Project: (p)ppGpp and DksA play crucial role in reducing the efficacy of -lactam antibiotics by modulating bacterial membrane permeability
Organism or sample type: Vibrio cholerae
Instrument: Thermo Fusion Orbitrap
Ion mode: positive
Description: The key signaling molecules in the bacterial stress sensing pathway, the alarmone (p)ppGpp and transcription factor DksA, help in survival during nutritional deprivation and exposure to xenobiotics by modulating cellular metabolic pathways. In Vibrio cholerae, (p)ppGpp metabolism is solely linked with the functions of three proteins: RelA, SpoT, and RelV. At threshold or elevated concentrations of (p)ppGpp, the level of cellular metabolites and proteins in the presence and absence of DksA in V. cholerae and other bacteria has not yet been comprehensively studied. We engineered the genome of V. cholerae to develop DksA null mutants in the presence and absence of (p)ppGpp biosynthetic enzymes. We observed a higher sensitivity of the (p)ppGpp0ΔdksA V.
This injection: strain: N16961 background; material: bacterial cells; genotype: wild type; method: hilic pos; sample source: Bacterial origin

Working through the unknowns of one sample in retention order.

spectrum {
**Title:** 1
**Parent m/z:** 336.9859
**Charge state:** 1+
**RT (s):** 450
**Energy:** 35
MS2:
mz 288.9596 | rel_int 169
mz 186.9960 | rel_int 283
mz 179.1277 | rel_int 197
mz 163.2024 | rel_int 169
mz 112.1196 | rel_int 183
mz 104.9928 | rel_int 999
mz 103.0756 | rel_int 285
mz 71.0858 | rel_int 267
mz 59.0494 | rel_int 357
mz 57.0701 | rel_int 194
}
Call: Fragments with one fitting formula: 103.0756 C5H11O2+, 71.0858 C5H11+, 59.0494 C3H7O+, 57.0701 C4H9+. No formula scored well. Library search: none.

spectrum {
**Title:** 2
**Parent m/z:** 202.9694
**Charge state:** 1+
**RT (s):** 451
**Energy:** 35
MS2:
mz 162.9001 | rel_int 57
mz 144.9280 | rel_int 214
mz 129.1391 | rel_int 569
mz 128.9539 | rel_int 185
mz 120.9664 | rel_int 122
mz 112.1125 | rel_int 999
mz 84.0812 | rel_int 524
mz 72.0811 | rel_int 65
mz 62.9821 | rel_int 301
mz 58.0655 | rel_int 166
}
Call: Probably not a sample metabolite as such: salt cluster ion, C4H6O4Na2K+. A better scan would help confirm this. Estimated probability 0.93.

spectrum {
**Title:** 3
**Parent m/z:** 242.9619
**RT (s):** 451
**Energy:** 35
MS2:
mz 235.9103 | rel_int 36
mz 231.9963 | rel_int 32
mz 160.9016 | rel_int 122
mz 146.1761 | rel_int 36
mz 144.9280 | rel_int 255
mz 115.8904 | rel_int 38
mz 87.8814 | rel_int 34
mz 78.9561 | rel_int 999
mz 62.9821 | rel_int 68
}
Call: Reads as inorganic or metal-containing ion. Estimated probability 0.80.

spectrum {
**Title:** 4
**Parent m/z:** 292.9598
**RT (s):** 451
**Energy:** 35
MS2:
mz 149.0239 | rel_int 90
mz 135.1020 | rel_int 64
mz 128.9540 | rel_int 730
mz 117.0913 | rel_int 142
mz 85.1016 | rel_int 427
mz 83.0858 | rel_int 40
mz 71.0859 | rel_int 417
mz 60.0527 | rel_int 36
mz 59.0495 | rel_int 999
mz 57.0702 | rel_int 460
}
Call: Fragments with one fitting formula: 85.1016 C6H13+, 71.0859 C5H11+, 59.0495 C3H7O+, 57.0702 C4H9+. No formula scored well. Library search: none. The spectrum may be mixed.

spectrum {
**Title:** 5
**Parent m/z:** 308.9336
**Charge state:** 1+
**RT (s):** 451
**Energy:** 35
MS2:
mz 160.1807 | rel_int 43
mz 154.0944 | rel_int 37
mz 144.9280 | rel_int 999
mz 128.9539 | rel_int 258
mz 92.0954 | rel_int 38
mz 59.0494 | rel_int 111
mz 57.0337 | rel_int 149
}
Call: Reads as inorganic or metal-containing ion. Estimated probability 0.80. The spectrum may be mixed.

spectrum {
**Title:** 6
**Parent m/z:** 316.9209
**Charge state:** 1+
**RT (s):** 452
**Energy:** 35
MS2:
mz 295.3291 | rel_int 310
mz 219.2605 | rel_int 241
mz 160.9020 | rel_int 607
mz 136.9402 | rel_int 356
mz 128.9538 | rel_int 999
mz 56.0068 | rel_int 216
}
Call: Reads as inorganic or metal-containing ion. Estimated probability 0.65.

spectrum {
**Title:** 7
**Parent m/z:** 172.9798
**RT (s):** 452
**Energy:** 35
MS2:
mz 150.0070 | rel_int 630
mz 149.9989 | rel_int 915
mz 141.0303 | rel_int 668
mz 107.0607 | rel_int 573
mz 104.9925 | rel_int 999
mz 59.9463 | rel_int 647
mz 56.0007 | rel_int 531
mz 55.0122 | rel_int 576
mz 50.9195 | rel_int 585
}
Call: Probably not a sample metabolite as such: salt cluster ion, C3H4O4Na3+. A better scan would help confirm this. Estimated probability 0.95.

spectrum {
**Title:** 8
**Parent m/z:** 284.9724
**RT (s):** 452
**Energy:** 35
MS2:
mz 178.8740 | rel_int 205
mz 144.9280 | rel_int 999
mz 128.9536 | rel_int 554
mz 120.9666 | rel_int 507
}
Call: Reads as inorganic or metal-containing ion. A better scan would help confirm this. Estimated probability 0.78.

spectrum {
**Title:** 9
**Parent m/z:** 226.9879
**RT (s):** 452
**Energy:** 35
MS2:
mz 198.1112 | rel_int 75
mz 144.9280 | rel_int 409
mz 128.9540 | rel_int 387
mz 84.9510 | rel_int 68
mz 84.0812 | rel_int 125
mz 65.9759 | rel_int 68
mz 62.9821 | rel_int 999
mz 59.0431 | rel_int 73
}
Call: Probably not a sample metabolite as such: salt cluster ion, C4H7O5Na4+. A better scan would help confirm this. Estimated probability 0.95. The spectrum may be mixed.

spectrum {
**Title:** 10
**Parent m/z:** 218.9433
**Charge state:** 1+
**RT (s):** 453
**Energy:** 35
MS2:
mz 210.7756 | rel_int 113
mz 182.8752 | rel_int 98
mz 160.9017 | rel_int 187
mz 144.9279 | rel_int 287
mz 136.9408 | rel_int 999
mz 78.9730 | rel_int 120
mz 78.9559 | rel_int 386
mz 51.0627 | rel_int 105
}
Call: Reads as inorganic or metal-containing ion. Estimated probability 0.80.

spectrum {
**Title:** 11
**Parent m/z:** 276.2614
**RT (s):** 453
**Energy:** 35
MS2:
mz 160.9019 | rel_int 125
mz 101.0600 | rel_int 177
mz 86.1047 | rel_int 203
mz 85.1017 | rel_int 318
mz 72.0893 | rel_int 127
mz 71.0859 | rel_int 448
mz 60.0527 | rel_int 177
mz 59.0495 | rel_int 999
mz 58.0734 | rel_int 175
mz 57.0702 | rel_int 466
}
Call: C16H35O3+; most likely C16H34O3 as [M+H]+. No structure assigned. The selected precursor is its M+1 isotope peak. Estimated probability 0.92.

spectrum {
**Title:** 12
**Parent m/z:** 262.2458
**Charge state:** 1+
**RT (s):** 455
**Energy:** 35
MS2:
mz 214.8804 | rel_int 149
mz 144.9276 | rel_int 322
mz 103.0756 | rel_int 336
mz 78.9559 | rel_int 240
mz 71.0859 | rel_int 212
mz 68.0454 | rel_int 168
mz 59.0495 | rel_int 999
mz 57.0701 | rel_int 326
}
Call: C15H33O3+; most likely C15H32O3 as [M+H]+. No structure assigned. Likely class: Organooxygen compounds. The selected precursor is its M+1 isotope peak. Estimated probability 0.90.

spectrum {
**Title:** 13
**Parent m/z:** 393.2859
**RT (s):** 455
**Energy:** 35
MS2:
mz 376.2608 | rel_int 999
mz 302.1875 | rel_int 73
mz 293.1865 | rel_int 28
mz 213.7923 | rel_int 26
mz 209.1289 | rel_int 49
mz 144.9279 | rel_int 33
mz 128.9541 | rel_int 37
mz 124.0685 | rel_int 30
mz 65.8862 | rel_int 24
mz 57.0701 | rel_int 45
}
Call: Precursor loses NH3 to 376.2608. [M+NH4]+ of C21H33N3O3; a weak lead is CC(C)(C)C(=O)Nc1cc(NC(=O)C(C)(C)C)cc(NC(=O)C(C)(C)C)c1 or something close to it. Likely class: Benzene and substituted derivatives. Estimated probability 0.50.
Candidates for C21H33N3O3 [M+NH4]+, with the chance of each: CC(C)(C)C(=O)Nc1cc(NC(=O)C(C)(C)C)cc(NC(=O)C(C)(C)C)c1, p=0.36; something else, p=0.64

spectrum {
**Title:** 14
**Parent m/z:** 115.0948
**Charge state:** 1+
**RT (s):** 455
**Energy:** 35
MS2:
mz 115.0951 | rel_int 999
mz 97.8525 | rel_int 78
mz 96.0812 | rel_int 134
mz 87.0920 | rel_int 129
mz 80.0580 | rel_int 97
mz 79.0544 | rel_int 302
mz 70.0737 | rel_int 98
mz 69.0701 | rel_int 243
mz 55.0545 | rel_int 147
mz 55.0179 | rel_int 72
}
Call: Tentatively Caprolactam, OC1=NCCCCC1 (C6H11NO, [M+H]+). The selected precursor is its M+1 isotope peak. Estimated probability 0.68.

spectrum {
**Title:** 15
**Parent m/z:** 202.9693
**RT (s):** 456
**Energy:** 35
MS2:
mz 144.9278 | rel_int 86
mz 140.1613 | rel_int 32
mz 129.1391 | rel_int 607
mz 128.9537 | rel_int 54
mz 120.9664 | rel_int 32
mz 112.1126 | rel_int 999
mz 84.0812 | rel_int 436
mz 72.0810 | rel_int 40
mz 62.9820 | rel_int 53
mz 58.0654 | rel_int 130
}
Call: Probably not a sample metabolite as such: salt cluster ion, C4H6O4Na2K+. A better scan would help confirm this. Estimated probability 0.93. The spectrum may be mixed.

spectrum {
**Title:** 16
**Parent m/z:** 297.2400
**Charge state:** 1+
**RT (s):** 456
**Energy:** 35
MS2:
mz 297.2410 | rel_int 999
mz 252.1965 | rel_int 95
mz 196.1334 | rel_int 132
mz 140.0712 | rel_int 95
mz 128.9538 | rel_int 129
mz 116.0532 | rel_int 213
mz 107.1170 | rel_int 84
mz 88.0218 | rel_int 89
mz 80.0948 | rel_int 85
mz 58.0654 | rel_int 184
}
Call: The ion is C16H34NaO3+. This ion alone may not settle the call.

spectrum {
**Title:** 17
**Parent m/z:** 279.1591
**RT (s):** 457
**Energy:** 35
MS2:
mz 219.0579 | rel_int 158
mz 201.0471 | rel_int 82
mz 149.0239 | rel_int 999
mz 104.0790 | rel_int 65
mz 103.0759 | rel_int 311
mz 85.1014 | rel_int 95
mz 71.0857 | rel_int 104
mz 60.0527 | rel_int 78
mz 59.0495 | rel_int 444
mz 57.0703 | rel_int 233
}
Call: C16H23O4+; most likely C16H22O4 as [M+H]+. No structure assigned. Likely class: Benzene and substituted derivatives. Estimated probability 0.81. The spectrum may be mixed.
Candidates for C16H22O4 [M+H]+, with the chance of each: Dibutyl phthalate, CCCCOC(=O)c1ccccc1C(=O)OCCCC, p=0.29; Diisobutyl phthalate, CC(C)COC(=O)c1ccccc1C(=O)OCC(C)C, p=0.08; Octyl hydrogen phthalate, CCCCCCCCOC(=O)c1ccccc1C(=O)O, p=0.07; something else, p=0.56

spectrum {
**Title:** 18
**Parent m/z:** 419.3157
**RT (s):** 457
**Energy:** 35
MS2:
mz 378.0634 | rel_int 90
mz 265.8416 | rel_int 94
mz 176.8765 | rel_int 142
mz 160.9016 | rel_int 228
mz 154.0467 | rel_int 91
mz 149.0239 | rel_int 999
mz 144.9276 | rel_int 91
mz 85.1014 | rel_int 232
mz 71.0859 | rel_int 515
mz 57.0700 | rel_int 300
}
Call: Fragments with one fitting formula: 85.1014 C6H13+, 71.0859 C5H11+, 57.0700 C4H9+. Tentative formulas, best first: C26H43O4+ (51% of fragment height). Top candidate: [M+H]+ of C26H42O4. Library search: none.

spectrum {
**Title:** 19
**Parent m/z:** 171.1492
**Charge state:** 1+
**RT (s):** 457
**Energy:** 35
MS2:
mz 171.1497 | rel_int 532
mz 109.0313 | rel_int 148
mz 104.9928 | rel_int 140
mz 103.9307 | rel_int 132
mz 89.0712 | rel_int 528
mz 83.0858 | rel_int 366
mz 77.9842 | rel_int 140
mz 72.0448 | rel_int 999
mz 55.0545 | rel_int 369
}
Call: C9H19N2O+; most likely C9H18N2O as [M+H]+. No structure assigned. Estimated probability 0.87.
Candidates for C9H18N2O [M+H]+, with the chance of each: 3-Cyclohexyl-1,1-dimethylurea, CN(C)C(=O)NC1CCCCC1, p=0.13; something else, p=0.87

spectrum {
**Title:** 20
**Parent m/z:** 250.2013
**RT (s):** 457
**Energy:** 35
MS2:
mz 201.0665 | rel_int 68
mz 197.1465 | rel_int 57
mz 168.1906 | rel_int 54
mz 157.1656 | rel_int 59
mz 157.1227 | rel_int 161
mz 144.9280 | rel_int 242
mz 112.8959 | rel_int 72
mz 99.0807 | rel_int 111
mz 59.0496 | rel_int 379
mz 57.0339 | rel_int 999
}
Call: C12H28NO4+; most likely C12H24O4 as [M+NH4]+. No structure assigned. Likely class: Organooxygen compounds. Estimated probability 0.79.
Candidates for C12H24O4 [M+NH4]+, with the chance of each: C=CCOCC(C)OCC(C)OCC(C)O, p=0.25; 2-[2-(2-prop-2-enoxypropoxy)propoxy]propan-1-ol, C=CCOC(C)COC(C)COC(C)CO, p=0.10; something else, p=0.65

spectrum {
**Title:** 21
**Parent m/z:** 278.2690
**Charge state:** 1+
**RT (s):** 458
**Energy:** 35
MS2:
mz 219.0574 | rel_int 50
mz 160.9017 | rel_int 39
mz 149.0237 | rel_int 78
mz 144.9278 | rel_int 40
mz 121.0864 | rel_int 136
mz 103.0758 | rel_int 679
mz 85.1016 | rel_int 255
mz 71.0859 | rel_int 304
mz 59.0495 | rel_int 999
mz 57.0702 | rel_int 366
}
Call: [M+NH4]+ of C15H32O3; a weak lead is 1-[2-(2-methoxyethoxy)ethoxy]decane, CCCCCCCCCCOCCOCCOC or something close to it. Likely class: Organooxygen compounds. Estimated probability 0.52.
Candidates for C15H32O3 [M+NH4]+, with the chance of each: 1-[2-(2-methoxyethoxy)ethoxy]decane, CCCCCCCCCCOCCOCCOC, p=0.52; 2-(1-decoxypropan-2-yloxy)ethanol, CCCCCCCCCCOCC(C)OCCO, p=0.04; something else, p=0.44

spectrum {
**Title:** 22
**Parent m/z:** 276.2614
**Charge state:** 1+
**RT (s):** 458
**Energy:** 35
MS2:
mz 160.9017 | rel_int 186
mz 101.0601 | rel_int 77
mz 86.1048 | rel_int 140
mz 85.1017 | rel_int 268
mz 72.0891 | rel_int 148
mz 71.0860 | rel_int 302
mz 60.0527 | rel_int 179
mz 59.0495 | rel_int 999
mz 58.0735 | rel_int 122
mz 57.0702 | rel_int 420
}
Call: C16H35O3+; most likely C16H34O3 as [M+H]+. No structure assigned. The selected precursor is its M+1 isotope peak. Estimated probability 0.92.

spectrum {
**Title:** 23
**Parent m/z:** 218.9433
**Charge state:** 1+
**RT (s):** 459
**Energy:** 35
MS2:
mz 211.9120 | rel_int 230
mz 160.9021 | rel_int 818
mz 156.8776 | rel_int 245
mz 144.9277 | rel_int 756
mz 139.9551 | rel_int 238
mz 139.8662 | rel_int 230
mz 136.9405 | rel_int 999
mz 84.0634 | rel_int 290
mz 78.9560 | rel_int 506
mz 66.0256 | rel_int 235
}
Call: Reads as inorganic or metal-containing ion. Estimated probability 0.80.

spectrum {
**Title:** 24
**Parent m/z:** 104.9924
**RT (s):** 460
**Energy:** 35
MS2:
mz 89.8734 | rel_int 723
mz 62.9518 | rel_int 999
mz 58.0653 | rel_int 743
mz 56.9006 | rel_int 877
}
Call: Reads as inorganic or metal-containing ion. Estimated probability 0.65.

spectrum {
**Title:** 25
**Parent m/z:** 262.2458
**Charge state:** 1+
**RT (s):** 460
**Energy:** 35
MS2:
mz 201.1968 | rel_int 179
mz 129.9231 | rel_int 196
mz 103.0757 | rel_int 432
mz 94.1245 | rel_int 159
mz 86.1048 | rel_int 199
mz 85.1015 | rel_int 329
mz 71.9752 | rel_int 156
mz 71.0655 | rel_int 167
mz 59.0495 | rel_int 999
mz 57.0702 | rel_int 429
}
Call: C15H33O3+; most likely C15H32O3 as [M+H]+. No structure assigned. Likely class: Organooxygen compounds. The selected precursor is its M+1 isotope peak. Estimated probability 0.90.

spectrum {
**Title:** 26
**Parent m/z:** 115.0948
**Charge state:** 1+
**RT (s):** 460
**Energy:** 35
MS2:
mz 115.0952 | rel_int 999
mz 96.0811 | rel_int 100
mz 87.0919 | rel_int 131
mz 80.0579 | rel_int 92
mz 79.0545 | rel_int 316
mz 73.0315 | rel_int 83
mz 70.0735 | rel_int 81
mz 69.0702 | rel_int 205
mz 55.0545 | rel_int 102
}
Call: Tentatively Caprolactam, OC1=NCCCCC1 (C6H11NO, [M+H]+). The selected precursor is its M+1 isotope peak. Estimated probability 0.68. The spectrum may be mixed.

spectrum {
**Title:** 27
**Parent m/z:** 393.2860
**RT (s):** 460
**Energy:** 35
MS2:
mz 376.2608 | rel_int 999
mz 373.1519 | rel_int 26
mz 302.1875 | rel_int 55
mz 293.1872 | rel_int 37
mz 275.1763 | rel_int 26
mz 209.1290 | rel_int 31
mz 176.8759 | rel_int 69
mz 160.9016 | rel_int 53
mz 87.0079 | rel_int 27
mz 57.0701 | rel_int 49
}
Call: Precursor loses NH3 to 376.2608. [M+NH4]+ of C21H33N3O3; a weak lead is CC(C)(C)C(=O)Nc1cc(NC(=O)C(C)(C)C)cc(NC(=O)C(C)(C)C)c1 or something close to it. Likely class: Benzene and substituted derivatives. Estimated probability 0.51.
Candidates for C21H33N3O3 [M+NH4]+, with the chance of each: CC(C)(C)C(=O)Nc1cc(NC(=O)C(C)(C)C)cc(NC(=O)C(C)(C)C)c1, p=0.42; something else, p=0.58

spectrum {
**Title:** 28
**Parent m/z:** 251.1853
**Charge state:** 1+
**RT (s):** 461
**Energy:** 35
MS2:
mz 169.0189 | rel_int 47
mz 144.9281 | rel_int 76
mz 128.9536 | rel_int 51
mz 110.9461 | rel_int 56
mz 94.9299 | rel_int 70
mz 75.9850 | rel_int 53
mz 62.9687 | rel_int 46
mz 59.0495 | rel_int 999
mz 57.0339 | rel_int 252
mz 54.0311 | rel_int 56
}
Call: Tentatively Tetrapropylene glycol, CC(O)COC(C)COC(C)COC(C)CO (C12H26O5, [M+H]+). Likely class: Organooxygen compounds. Estimated probability 0.65.
Candidates for C12H26O5 [M+H]+, with the chance of each: Tetrapropylene glycol, CC(O)COC(C)COC(C)COC(C)CO, p=0.65; CC(O)COC(C)COCC(C)OCC(C)O, p=0.04; something else, p=0.31

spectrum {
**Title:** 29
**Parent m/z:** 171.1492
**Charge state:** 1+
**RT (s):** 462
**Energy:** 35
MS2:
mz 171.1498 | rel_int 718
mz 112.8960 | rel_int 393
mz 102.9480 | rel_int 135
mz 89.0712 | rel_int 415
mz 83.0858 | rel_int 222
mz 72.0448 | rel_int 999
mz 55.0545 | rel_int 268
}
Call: Tentatively 3-Cyclohexyl-1,1-dimethylurea, CN(C)C(=O)NC1CCCCC1 (C9H18N2O, [M+H]+). Estimated probability 0.60.
Candidates for C9H18N2O [M+H]+, with the chance of each: 3-Cyclohexyl-1,1-dimethylurea, CN(C)C(=O)NC1CCCCC1, p=0.60; N,N,4,4,6-pentamethyl-5,6-dihydro-1,3-oxazin-2-amine, CC1CC(C)(C)N=C(N(C)C)O1, p=0.05; something else, p=0.35

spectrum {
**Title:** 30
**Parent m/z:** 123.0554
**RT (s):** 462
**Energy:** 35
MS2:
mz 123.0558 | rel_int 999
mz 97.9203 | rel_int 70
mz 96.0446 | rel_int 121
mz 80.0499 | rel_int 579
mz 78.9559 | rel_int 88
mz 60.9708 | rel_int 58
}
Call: Precursor loses HCN to 96.0446, HNCO to 80.0499. [M+H]+ of C6H6N2O; a weak lead is Isonicotinamide, NC(=O)c1ccncc1 or something close to it. Estimated probability 0.52.
Candidates for C6H6N2O [M+H]+, with the chance of each: Nicotinamide, NC(=O)c1cccnc1, p=0.30; Isonicotinamide, NC(=O)c1ccncc1, p=0.30; something else, p=0.40

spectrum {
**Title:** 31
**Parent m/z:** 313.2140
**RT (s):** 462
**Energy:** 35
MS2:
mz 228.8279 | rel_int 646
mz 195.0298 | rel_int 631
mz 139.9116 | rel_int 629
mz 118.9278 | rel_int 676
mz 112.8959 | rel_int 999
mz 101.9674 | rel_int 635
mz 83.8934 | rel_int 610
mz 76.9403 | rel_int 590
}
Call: The ion is C16H34KO3+. This ion alone may not settle the call. Some main peaks are unassigned, so the spectrum may be mixed.

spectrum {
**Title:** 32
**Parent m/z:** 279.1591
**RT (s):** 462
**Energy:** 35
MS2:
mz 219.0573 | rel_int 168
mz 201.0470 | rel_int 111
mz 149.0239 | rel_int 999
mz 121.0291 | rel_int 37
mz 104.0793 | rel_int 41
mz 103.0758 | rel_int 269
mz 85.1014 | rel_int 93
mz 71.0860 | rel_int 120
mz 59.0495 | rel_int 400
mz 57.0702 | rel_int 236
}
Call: C16H23O4+; most likely C16H22O4 as [M+H]+. No structure assigned. Likely class: Benzene and substituted derivatives. Estimated probability 0.78. The spectrum may be mixed.
Candidates for C16H22O4 [M+H]+, with the chance of each: Octyl hydrogen phthalate, CCCCCCCCOC(=O)c1ccccc1C(=O)O, p=0.19; Diisobutyl phthalate, CC(C)COC(=O)c1ccccc1C(=O)OCC(C)C, p=0.08; Dibutyl phthalate, CCCCOC(=O)c1ccccc1C(=O)OCCCC, p=0.06; something else, p=0.67

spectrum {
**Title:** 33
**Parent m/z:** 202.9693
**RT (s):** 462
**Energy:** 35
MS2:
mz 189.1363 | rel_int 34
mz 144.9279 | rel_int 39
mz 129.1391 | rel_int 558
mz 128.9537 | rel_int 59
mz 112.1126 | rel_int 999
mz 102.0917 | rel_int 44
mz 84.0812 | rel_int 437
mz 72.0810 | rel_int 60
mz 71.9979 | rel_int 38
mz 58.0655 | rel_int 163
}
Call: Probably not a sample metabolite as such: salt cluster ion, C4H6O4Na2K+. A better scan would help confirm this. Estimated probability 0.93. The spectrum may be mixed.

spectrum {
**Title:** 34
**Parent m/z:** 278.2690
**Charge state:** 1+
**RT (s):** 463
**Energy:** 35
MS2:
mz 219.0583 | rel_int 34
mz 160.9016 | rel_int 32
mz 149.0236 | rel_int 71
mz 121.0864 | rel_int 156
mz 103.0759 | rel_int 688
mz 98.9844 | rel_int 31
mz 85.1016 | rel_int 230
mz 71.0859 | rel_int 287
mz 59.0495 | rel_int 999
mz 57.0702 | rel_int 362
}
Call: [M+NH4]+ of C15H32O3; a weak lead is 1-[2-(2-methoxyethoxy)ethoxy]decane, CCCCCCCCCCOCCOCCOC or something close to it. Likely class: Organooxygen compounds. Estimated probability 0.52.
Candidates for C15H32O3 [M+NH4]+, with the chance of each: 1-[2-(2-methoxyethoxy)ethoxy]decane, CCCCCCCCCCOCCOCCOC, p=0.52; 2-(1-decoxypropan-2-yloxy)ethanol, CCCCCCCCCCOCC(C)OCCO, p=0.04; something else, p=0.44
